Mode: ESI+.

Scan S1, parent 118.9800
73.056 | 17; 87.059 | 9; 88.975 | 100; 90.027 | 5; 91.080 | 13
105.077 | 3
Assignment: Likely inorganic or metal-containing ion. This scan alone may not settle the call. Estimated probability 0.78. Elutes at 9.6 min.

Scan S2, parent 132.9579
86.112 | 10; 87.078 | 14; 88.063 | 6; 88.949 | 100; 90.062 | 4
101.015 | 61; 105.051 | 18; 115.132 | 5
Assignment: Likely inorganic or metal-containing ion. This scan alone may not settle the call. Estimated probability 0.71. Elutes at 9.6 min.

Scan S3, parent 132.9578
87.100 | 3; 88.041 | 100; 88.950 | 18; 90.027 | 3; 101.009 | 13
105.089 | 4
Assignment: Likely inorganic or metal-containing ion. This scan alone may not settle the call. Estimated probability 0.68. Elutes at 9.6 min.

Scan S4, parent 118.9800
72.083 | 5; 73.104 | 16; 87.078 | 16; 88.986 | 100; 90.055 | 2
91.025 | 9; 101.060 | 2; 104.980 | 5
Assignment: Likely inorganic or metal-containing ion. This scan alone may not settle the call. Estimated probability 0.78. Elutes at 9.6 min.

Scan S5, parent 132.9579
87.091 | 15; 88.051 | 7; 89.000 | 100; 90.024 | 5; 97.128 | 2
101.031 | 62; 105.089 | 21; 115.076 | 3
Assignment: Likely inorganic or metal-containing ion. This scan alone may not settle the call. Estimated probability 0.78. Elutes at 9.6 min.

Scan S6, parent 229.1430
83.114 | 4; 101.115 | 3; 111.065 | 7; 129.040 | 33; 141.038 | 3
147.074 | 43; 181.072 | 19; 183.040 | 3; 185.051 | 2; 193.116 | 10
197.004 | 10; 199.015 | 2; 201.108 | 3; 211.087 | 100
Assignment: Tentative composition C12H21O4+. This scan alone may not settle the call. Some main peaks are unassigned, so the spectrum may be mixed. Elutes at 9.6 min.

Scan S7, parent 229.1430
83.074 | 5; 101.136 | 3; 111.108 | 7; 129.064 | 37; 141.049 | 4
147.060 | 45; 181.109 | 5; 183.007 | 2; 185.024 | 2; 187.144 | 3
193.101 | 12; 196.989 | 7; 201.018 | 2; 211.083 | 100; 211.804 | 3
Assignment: The ion is C12H21O4+. This scan alone may not settle the call. Some main peaks are unassigned, so the spectrum may be mixed. Elutes at 9.5 min.

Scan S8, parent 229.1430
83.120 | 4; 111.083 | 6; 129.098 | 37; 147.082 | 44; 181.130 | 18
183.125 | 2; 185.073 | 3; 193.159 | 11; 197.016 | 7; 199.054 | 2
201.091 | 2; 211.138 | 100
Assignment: Likely formula C12H20O4 ([M+H]+, ion C12H21O4+). Some main peaks are unassigned, so the spectrum may be mixed. Elutes at 9.6 min.

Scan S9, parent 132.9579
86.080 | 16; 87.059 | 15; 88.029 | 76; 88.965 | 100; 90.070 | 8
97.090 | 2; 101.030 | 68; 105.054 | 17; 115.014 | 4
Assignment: Likely inorganic or metal-containing ion. This scan alone may not settle the call. Estimated probability 0.77. Elutes at 9.6 min.

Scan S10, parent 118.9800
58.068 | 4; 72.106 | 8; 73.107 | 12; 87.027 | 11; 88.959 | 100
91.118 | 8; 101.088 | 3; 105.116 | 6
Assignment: Likely inorganic or metal-containing ion. This scan alone may not settle the call. Estimated probability 0.78. Elutes at 9.6 min.

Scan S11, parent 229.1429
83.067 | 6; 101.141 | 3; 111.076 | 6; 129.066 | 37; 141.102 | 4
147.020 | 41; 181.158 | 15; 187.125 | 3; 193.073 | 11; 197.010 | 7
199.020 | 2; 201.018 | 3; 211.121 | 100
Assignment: Tentative composition C12H21O4+. This scan alone may not settle the call. Some main peaks are unassigned, so the spectrum may be mixed. Elutes at 9.6 min.

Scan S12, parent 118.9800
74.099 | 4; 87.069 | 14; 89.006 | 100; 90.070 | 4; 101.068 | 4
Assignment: Likely inorganic or metal-containing ion. This scan alone may not settle the call. Estimated probability 0.78. Elutes at 9.6 min.

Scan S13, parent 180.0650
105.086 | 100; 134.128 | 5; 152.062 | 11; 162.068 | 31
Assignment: The ion is C9H10NO3+. This scan alone may not settle the call. Some main peaks are unassigned, so the spectrum may be mixed. Elutes at 9.6 min.

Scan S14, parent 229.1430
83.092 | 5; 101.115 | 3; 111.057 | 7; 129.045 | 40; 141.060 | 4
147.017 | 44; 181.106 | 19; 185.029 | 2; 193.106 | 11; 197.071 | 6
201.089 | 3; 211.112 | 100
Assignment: Tentative composition C12H21O4+. This scan alone may not settle the call. Some main peaks are unassigned, so the spectrum may be mixed. Elutes at 9.6 min.

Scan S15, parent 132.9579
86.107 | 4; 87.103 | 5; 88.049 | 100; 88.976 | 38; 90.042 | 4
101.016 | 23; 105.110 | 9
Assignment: Likely inorganic or metal-containing ion. This scan alone may not settle the call. Estimated probability 0.69. Elutes at 9.6 min.

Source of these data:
Sample origin: Homo sapiens
Instrument: LTQ Orbitrap Velos (Thermo Scientific)
Material: maternal plasma
Dataset: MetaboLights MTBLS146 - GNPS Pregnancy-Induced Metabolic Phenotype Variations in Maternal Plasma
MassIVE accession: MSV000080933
